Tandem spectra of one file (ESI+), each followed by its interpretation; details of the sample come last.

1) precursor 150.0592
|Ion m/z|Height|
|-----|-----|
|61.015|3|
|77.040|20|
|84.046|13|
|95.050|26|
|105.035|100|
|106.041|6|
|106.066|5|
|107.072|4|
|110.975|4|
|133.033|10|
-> Ion formula C5H12NO2S+; adduct and structure open. This scan alone may not settle the call. Much of the strong signal is not assigned to this ion. RT = 19 s

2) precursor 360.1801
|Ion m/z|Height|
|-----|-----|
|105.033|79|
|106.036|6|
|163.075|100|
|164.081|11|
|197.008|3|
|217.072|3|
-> Peaks explained: 163.075 C10H11O2+, 105.033 C7H5O+. Tentatively Di(propylene glycol) dibenzoate, CC(COCC(C)OC(=O)c1ccccc1)OC(=O)c1ccccc1 (C20H22O5, [M+NH4]+). Likely class: Benzene and substituted derivatives. RT = 76 s.
Possible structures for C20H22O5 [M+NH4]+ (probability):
  Di(propylene glycol) dibenzoate, CC(COCC(C)OC(=O)c1ccccc1)OC(=O)c1ccccc1 63%
  2-(2-benzoyloxypropoxy)propyl benzoate, CC(COC(=O)c1ccccc1)OCC(C)OC(=O)c1ccccc1 14%
  2-(1-benzoyloxypropan-2-yloxy)propyl benzoate, CC(COC(=O)c1ccccc1)OC(C)COC(=O)c1ccccc1 6%
  3-(3-benzoyloxypropoxy)propyl benzoate, O=C(OCCCOCCCOC(=O)c1ccccc1)c1ccccc1 4%
  not listed 13%

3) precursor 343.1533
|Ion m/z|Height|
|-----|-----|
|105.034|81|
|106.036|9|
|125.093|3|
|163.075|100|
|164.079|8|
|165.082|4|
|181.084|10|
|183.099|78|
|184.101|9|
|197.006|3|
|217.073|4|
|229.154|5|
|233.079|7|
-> [M+H]+ of C20H22O5; a weak lead is Di(propylene glycol) dibenzoate, CC(COCC(C)OC(=O)c1ccccc1)OC(=O)c1ccccc1 or something close to it. RT = 63 s.
Possible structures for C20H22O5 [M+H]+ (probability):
  Di(propylene glycol) dibenzoate, CC(COCC(C)OC(=O)c1ccccc1)OC(=O)c1ccccc1 31%
  2-(2-benzoyloxypropoxy)propyl benzoate, CC(COC(=O)c1ccccc1)OCC(C)OC(=O)c1ccccc1 20%
  3-(3-benzoyloxypropoxy)propyl benzoate, O=C(OCCCOCCCOC(=O)c1ccccc1)c1ccccc1 10%
  3-(2-benzoyloxypropoxy)propyl benzoate, CC(COCCCOC(=O)c1ccccc1)OC(=O)c1ccccc1 4%
  not listed 35%

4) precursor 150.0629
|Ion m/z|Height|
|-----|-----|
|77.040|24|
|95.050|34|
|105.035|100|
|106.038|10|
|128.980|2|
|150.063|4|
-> Ion formula C9H9O2+; adduct and structure open. The selected precursor is its M+1 isotope peak. RT = 37 s

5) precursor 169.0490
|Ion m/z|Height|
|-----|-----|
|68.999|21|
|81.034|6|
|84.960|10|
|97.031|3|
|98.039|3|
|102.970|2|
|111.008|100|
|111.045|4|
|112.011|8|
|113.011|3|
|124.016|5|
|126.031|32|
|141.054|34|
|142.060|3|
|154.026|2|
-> Precursor loses CO to 141.054. Fragment formulas: 141.054 C7H9O3+, 111.008 C5H3O3+. Tentatively 2,6-Dimethoxyquinone, COC1=CC(=O)C=C(OC)C1=O (C8H8O4, [M+H]+). Likely class: Organooxygen compounds. RT = 107 s.
Possible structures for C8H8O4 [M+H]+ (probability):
  2,6-Dimethoxyquinone, COC1=CC(=O)C=C(OC)C1=O 60%
  2,5-Dimethoxy-1,4-benzoquinone, COC1=CC(=O)C(OC)=CC1=O 14%
  4,5-dimethoxycyclohexa-3,5-diene-1,2-dione, COC1=CC(=O)C(=O)C=C1OC 5%
  3,5-dimethoxycyclohexa-3,5-diene-1,2-dione, COC1=CC(=O)C(=O)C(OC)=C1 4%
  not listed 17%

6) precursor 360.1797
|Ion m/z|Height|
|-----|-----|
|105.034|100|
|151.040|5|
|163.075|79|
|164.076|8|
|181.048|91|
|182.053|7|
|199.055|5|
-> Main product ions: 181.048 C9H9O4+, 163.075 C10H11O2+, 151.040 C8H7O3+, 105.034 C7H5O+. Tentatively Di(propylene glycol) dibenzoate, CC(COCC(C)OC(=O)c1ccccc1)OC(=O)c1ccccc1 (C20H22O5, [M+NH4]+). RT = 138 s.
Possible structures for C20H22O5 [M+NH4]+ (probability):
  Di(propylene glycol) dibenzoate, CC(COCC(C)OC(=O)c1ccccc1)OC(=O)c1ccccc1 60%
  3-(3-benzoyloxypropoxy)propyl benzoate, O=C(OCCCOCCCOC(=O)c1ccccc1)c1ccccc1 11%
  2-(2-benzoyloxypropoxy)propyl benzoate, CC(COC(=O)c1ccccc1)OCC(C)OC(=O)c1ccccc1 11%
  not listed 18%

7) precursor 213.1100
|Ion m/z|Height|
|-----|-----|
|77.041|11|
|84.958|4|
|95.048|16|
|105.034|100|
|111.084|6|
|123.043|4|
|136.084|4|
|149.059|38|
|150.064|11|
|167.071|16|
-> Ion C11H17O4+, likely [M+H]+ of C11H16O4; structure open. This scan alone may not settle the call. RT = 150 s.
Possible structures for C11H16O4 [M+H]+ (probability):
  4-(3-hydroxypropyl)-2,6-dimethoxyphenol, COc1cc(CCCO)cc(OC)c1O 9%
  2-[2-hydroxyethoxy(phenyl)methoxy]ethanol, OCCOC(OCCO)c1ccccc1 3%
  not listed 88%

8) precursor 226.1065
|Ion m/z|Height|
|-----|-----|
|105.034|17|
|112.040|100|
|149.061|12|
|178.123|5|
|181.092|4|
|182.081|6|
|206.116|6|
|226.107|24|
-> Assigned ions: 149.061 C9H9O2+, 112.040 C5H6NO2+, 105.034 C7H5O+. Best ion formula, uncertain: C11H16NO4+. RT = 143 s

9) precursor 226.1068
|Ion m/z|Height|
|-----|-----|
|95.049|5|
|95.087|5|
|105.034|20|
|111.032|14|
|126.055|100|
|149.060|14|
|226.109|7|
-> Fragments: 149.060 C9H9O2+, 126.055 C6H8NO2+, 105.034 C7H5O+, 95.049 C6H7O+. Best ion formula, uncertain: C11H16NO4+. RT = 84 s.
Possible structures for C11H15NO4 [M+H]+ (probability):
  (4-methoxy-3-pyridinyl) 2-methylpropyl carbonate, COc1ccncc1OC(=O)OCC(C)C 9%
  Cc1c(O)c(=O)ccn1C1CCC(CO)O1 5%
  (4-methoxy-3-pyridinyl)oxymethyl 2-methylpropanoate, COc1ccncc1OCOC(=O)C(C)C 3%
  not listed 83%

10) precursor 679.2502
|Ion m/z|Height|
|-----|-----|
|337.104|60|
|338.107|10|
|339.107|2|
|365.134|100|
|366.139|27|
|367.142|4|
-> Tentative formulas, best first: C40H39O10+ (score 0.10, explains 97%). RT = 83 s

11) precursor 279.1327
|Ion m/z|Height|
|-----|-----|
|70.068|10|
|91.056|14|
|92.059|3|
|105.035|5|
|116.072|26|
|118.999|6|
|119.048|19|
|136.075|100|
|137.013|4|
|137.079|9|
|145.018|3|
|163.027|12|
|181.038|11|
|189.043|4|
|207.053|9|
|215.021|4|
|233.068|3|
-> Assigned ions: 136.075 C8H10NO+, 119.048 C8H7O+, 116.072 C5H10NO2+, 91.056 C7H7+. [M+H]+ of C14H18N2O4; a weak lead is tyrosyl-proline, NC(Cc1ccc(O)cc1)C(=O)N1CCCC1C(=O)O or something close to it. Likely class: Carboxylic acids and derivatives. RT = 38 s.
Possible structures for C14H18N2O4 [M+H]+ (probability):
  tyrosyl-proline, NC(Cc1ccc(O)cc1)C(=O)N1CCCC1C(=O)O 59%
  not listed 41%

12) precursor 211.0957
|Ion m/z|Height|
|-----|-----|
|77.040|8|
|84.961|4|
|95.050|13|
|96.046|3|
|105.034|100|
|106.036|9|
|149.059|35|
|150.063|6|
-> Peaks explained: 149.059 C9H9O2+, 105.034 C7H5O+, 95.050 C6H7O+. [M+H]+ of C11H14O4, probably 2-(2-Hydroxyethoxy)ethyl benzoate, O=C(OCCOCCO)c1ccccc1. Likely class: Benzene and substituted derivatives. RT = 102 s.
Possible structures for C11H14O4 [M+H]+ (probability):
  2-(2-Hydroxyethoxy)ethyl benzoate, O=C(OCCOCCO)c1ccccc1 74%
  not listed 26%

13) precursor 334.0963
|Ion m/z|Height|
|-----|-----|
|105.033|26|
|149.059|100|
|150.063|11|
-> Not annotated. RT = 127 s

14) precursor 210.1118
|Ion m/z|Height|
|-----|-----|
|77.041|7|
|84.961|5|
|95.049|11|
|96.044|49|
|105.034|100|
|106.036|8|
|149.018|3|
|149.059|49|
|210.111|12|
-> Fragments: 149.059 C9H9O2+, 105.034 C7H5O+, 96.044 C5H6NO+. Ion C11H16NO3+, likely [M+H]+ of C11H15NO3; structure open. Likely class: Benzene and substituted derivatives. RT = 92 s.
Possible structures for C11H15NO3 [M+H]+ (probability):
  N,N-bis(2-hydroxyethyl)benzamide, O=C(c1ccccc1)N(CCO)CCO 18%
  not listed 82%

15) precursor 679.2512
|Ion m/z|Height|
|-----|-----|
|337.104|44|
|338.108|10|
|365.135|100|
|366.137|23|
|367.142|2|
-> Tentative formulas, best first: C33H44O13P+ (score 0.17, explains 100%). RT = 145 s

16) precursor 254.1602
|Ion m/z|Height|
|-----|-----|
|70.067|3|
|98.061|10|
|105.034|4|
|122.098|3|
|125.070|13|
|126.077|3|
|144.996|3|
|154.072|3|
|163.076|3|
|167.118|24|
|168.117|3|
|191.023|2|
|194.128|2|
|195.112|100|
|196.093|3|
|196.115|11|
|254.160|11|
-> Peaks explained: 195.112 C10H15N2O2+, 167.118 C9H15N2O+, 125.070 C6H9N2O+, 98.061 C5H8NO+. [M+H]+ of C11H19N5O2; a weak lead is Verpacamide A, NC(N)=NCCCC1NC(=O)C2CCCN2C1=O or something close to it. Likely class: Carboxylic acids and derivatives. RT = 27 s.
Possible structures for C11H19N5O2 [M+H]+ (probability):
  Verpacamide A, NC(N)=NCCCC1NC(=O)C2CCCN2C1=O 68%
  not listed 32%

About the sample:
Source: Homo sapiens
Instrument: maXis
Study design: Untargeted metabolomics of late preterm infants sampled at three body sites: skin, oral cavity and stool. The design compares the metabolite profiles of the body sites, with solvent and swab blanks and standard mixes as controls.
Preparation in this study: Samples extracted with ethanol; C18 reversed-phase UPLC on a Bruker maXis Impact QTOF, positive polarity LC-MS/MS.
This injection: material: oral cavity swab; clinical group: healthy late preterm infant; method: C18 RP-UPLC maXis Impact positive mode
